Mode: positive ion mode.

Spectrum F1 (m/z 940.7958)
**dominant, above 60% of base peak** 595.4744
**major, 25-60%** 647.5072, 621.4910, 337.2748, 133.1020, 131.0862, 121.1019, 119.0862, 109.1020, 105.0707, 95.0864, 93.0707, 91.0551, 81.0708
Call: Low-mass fragments fit 133.1020 C10H13+, 131.0862 C10H11+, 121.1019 C9H13+, 119.0862 C9H11+, 109.1020 C8H13+, 105.0707 C8H9+, 95.0864 C7H11+, 93.0707 C7H9+, 91.0551 C7H7+, 81.0708 C6H9+. Often a marker: 91.0551 (benzyl or tropylium); isomers are possible. Formula: undetermined. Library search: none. The spectrum may be mixed. RT 15.0 min. Energy setting: 25.

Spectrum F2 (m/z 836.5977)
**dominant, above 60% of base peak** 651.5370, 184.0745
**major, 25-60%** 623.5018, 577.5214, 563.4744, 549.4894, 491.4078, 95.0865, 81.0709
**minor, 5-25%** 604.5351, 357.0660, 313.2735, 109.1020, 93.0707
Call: Low-mass fragments fit 109.1020 C8H13+, 95.0865 C7H11+, 93.0707 C7H9+, 81.0709 C6H9+. Formula: undetermined. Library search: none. RT 15.0 min. Energy setting: 25.

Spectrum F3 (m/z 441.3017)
**dominant, above 60% of base peak** 197.0818 [C10H13O4+]
**major, 25-60%** 441.3008 [precursor]
**minor, 5-25%** 423.2894, 409.2741, 231.2119 [C17H27+], 158.9649, 149.1329 [C11H17+], 135.1178 [C10H15+], 123.1176 [C9H15+], 121.1022 [C9H13+], 109.1020 [C8H13+], 95.0863 [C7H11+], 90.9774, 81.0707 [C6H9+]
Call: Ion formula probably C28H41O4+. RT 15.0 min. Energy setting: 25.

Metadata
Acquired on: Thermo Q Exactive Plus Orbitrap
Method: positive mode, reversed phase C18
Run type: pooled QC
Sample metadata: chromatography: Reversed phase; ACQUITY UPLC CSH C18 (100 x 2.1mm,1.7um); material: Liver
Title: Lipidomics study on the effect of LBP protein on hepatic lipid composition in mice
